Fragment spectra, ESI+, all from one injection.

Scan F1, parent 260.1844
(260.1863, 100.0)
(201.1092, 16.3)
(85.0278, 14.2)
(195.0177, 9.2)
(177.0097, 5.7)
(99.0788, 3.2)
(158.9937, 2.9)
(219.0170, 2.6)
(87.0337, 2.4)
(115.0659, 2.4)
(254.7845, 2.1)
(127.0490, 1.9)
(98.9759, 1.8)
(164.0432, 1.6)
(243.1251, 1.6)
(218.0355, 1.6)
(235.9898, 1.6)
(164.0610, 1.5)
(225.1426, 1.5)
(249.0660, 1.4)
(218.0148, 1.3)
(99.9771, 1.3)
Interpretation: Mass differences fit C3H9N to 201.1092. By mass alone: 85.0278 C4H5O2+. It comes off at 4.3 min.

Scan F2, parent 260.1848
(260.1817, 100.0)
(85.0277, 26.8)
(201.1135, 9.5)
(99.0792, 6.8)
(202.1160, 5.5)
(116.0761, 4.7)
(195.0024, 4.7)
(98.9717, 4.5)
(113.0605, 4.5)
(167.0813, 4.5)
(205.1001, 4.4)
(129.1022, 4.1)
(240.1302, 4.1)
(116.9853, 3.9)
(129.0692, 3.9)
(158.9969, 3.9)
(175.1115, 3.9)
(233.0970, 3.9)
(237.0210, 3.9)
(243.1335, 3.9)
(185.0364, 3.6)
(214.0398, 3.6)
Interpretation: By mass alone: 85.0277 C4H5O2+. It comes off at 4.2 min.

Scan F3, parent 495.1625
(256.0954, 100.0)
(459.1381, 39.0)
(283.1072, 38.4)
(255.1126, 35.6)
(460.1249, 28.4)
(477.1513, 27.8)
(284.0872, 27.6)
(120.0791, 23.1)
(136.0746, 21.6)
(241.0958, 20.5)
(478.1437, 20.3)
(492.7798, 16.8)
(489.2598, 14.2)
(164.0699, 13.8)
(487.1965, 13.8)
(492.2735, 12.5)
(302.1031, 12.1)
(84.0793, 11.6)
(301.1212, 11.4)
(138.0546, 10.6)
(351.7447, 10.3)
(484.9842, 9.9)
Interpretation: Mass differences fit H2O to 477.1513, H2O + NH3 to 460.1249, 2 H2O to 459.1381. By mass alone: 138.0546 C7H8NO2+. It comes off at 4.2 min.

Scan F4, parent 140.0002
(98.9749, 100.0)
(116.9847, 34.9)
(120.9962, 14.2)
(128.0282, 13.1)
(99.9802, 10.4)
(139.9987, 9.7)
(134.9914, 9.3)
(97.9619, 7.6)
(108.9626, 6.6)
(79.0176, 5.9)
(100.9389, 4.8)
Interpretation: Reads as inorganic or metal-containing ion. It comes off at 4.2 min.

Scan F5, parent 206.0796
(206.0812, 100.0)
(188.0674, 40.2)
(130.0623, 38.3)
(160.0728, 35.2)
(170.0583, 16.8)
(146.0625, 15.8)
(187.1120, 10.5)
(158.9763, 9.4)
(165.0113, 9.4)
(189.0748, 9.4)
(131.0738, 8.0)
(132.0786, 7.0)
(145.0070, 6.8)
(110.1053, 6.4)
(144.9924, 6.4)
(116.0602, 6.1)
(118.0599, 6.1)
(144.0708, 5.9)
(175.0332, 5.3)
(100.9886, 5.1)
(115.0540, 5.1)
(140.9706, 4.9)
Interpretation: Ion formula probably C11H12NO3+. This scan alone may not settle the call. It comes off at 4.2 min.

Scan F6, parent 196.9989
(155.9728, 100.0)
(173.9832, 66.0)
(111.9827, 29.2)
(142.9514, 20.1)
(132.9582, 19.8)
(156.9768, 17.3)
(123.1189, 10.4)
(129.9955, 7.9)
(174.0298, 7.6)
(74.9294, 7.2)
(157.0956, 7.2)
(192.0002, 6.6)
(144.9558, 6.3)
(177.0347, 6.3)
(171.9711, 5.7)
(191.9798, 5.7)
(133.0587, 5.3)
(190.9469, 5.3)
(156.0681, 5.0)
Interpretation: Reads as inorganic or metal-containing ion. It comes off at 4.1 min.

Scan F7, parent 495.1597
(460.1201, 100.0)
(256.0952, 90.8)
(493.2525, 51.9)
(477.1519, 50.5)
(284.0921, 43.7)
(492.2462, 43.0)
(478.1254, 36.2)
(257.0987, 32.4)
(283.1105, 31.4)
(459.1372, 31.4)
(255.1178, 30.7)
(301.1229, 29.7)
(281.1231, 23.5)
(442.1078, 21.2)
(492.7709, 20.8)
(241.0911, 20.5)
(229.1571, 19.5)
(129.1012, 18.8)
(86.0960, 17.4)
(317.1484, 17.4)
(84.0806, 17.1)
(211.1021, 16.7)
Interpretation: Mass differences fit H2O + NH3 to 460.1201, 2 H2O to 459.1372. By mass alone: 86.0960 C5H12N+, 84.0806 C5H10N+. Commonly read as 86.0960 (leucine or isoleucine immonium), 84.0806 (lysine or pipecolate immonium), though other structures fit. It comes off at 4.2 min.

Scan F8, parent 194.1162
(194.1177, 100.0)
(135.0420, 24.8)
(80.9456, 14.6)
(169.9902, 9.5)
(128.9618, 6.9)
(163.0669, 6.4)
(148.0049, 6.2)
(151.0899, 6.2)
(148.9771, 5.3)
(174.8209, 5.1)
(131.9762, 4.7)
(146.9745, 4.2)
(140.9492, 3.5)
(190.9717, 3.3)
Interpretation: Ion formula probably C11H16NO2+. This scan alone may not settle the call. It comes off at 4.2 min.

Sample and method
Organism or sample type: Mus musculus
Instrument: Bruker impact HD (Q-TOF)
Preparation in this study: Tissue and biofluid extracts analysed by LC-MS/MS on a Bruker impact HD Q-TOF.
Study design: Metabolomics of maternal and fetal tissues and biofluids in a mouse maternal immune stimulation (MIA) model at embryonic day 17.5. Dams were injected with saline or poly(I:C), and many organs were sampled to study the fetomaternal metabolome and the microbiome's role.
Run details: time: embryonic day 17.5
Project: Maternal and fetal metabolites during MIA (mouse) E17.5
